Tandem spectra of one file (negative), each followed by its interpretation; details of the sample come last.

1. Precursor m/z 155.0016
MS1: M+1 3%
{59.0135, 100} C2H3O2-
{76.9695, 2}
Identity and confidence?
Best ion formula, uncertain: C3H7O5S-. The call may need more than this one scan. Eluted at 1268 s. Energy setting: 35.
Structure candidates for C3H8O5S [M-H]-, most likely first: LLQ, O=S(=O)(O)CC(O)CO (45%); 2,2-dihydroxypropane-1-sulfonic acid, CC(O)(O)CS(=O)(=O)O (3%); none of these (52%)

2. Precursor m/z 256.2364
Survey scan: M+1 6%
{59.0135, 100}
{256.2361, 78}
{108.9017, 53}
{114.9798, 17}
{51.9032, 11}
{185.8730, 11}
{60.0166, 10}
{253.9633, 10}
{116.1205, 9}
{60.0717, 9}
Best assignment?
Composition C16H31O2-; not identified further. What was isolated is the M+1 isotope of that ion. Eluted at 1268 s. Energy setting: 35.

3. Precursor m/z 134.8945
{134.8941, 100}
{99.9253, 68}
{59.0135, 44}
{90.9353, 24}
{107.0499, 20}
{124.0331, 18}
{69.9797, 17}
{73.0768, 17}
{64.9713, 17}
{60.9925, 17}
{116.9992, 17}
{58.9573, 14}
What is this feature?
Formula: undetermined. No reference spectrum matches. The spectrum may be mixed. Eluted at 1268 s. Energy setting: 35.

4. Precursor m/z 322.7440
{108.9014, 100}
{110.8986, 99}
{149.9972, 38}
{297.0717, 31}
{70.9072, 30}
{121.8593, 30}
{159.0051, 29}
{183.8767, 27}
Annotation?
Likely inorganic or metal-containing ion. Eluted at 1269 s. Energy setting: 35.

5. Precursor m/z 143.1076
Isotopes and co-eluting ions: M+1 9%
{59.0135, 100} C2H3O2-
{143.1073, 63} C8H15O2- precursor
{80.9164, 4}
{139.9028, 2}
Which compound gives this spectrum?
Ion C8H15O2-, likely [M-H]- of C8H16O2; structure open. Eluted at 1269 s. Energy setting: 35.
Structure candidates for C8H16O2 [M-H]-, most likely first: Hexyl acetate, CCCCCCOC(C)=O (25%); none of these (75%)

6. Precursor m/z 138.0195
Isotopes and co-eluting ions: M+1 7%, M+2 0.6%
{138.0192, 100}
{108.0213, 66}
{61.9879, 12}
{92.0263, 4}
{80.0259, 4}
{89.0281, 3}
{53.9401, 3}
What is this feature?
Composition C6H4NO3-; not identified further. Eluted at 1269 s. Energy setting: 35.

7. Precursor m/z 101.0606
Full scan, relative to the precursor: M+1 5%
{59.0135, 100} C2H3O2-
{101.0602, 27} C5H9O2- precursor
{60.0166, 13}
{70.9115, 11}
Which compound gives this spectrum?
Best ion formula, uncertain: C5H9O2-. Eluted at 1270 s. Energy setting: 35.

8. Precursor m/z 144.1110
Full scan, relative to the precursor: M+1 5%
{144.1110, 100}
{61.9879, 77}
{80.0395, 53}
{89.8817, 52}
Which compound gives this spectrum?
Best ion formula, uncertain: C8H15O2-. What was isolated is the M+1 isotope of that ion. Eluted at 1270 s. Energy setting: 35.

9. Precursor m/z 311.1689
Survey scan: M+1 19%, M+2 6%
{311.1680, 100} C17H27O3S- precursor
{183.0116, 45} C8H7O3S-
{184.0195, 7} C8H8O3S-•
{117.0188, 6}
{164.1879, 5}
{71.0432, 5}
Annotation?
Best ion formula, uncertain: C17H27O3S-. Class: Benzene and substituted derivatives. Eluted at 1270 s. Energy setting: 35.
Structure candidates for C17H28O3S [M-H]-, most likely first: 4-undecan-3-ylbenzenesulfonic acid, CCCCCCCCC(CC)c1ccc(S(=O)(=O)O)cc1 (18%); 4-undecylbenzenesulfonic acid, CCCCCCCCCCCc1ccc(S(=O)(=O)O)cc1 (7%); C11-LAS, CCCCCCC(CCCC)c1ccc(S(=O)(=O)O)cc1 (7%); 4-undecan-2-ylbenzenesulfonic acid, CCCCCCCCCC(C)c1ccc(S(=O)(=O)O)cc1 (3%); none of these (65%)

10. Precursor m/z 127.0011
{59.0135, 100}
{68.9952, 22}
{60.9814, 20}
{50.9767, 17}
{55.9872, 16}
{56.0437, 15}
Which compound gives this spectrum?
Best ion formula, uncertain: C3H2F3O2-. This scan alone may not settle the call. Much of the strong signal is not assigned to this ion. Eluted at 1270 s. Energy setting: 35.

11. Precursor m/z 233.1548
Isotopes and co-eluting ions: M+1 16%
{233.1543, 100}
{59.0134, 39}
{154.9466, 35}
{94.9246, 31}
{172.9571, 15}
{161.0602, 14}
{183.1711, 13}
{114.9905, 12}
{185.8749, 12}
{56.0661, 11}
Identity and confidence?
Best ion formula, uncertain: C15H21O2-. This scan alone may not settle the call. Eluted at 1270 s. Energy setting: 35.

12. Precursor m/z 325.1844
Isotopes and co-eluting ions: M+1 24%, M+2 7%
{325.1836, 100} C18H29O3S- precursor
{183.0115, 50} C8H7O3S-
{110.8984, 15}
{134.0465, 10}
{147.8775, 8}
{244.2629, 7}
What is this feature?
Ion C18H29O3S-, likely [M-H]- of C18H30O3S; structure open. Class: Benzene and substituted derivatives. This scan alone may not settle the call. Eluted at 1270 s. Energy setting: 35.

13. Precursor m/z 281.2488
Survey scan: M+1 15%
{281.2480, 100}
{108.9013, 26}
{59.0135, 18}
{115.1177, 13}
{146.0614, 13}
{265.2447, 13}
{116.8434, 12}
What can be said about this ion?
Best ion formula, uncertain: C18H33O2-. This scan alone may not settle the call. Eluted at 1270 s. Energy setting: 35.

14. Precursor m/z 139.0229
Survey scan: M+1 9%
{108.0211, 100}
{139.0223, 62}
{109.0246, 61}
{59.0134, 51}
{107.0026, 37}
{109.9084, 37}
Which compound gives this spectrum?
Composition C6H4NO3-; not identified further. What was isolated is the M+1 isotope of that ion. Eluted at 1271 s. Energy setting: 35.

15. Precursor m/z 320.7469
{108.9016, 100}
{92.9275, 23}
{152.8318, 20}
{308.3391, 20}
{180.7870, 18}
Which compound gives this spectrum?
Likely inorganic or metal-containing ion. Eluted at 1271 s. Energy setting: 35.

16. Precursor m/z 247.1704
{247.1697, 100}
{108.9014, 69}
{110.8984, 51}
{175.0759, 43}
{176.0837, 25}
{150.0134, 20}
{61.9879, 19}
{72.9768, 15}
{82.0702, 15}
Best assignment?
Best ion formula, uncertain: C16H23O2-. Much of the strong signal is not assigned to this ion. The spectrum may be mixed. Eluted at 1271 s. Energy setting: 35.

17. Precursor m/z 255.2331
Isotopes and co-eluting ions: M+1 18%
{255.2326, 100} C16H31O2- precursor
{59.0135, 40} C2H3O2-
{156.9899, 2}
{208.1629, 2}
{93.0347, 2}
{50.0042, 2}
{112.8497, 2}
{239.9144, 2}
{191.1060, 2}
{68.9509, 2}
Which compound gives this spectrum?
Ion C16H31O2-, likely [M-H]- of C16H32O2; structure open. Eluted at 1271 s. Energy setting: 35.
Structure candidates for C16H32O2 [M-H]-, most likely first: Tetradecyl acetate, CCCCCCCCCCCCCCOC(C)=O (13%); tetradecan-2-yl acetate, CCCCCCCCCCCCC(C)OC(C)=O (5%); tetradecan-7-yl acetate, CCCCCCCC(CCCCCC)OC(C)=O (3%); tetradecan-6-yl acetate, CCCCCCCCC(CCCCC)OC(C)=O (3%); none of these (76%)

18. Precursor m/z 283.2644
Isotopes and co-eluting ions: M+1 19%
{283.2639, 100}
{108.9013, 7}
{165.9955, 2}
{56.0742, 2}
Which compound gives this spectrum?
Best ion formula, uncertain: C18H35O2-. Eluted at 1271 s. Energy setting: 35.

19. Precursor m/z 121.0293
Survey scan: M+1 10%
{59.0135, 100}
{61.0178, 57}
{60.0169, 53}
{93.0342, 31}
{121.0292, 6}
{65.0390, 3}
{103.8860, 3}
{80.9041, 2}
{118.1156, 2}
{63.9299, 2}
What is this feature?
Ion C7H5O2-, likely [M-H]- of C7H6O2; structure open. Eluted at 1272 s. Energy setting: 35.

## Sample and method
Source: Vibrio cholerae
Mass spectrometer: Thermo Fusion Orbitrap
Method: hilic neg
Strain: N16961 background
Material: bacterial cells
This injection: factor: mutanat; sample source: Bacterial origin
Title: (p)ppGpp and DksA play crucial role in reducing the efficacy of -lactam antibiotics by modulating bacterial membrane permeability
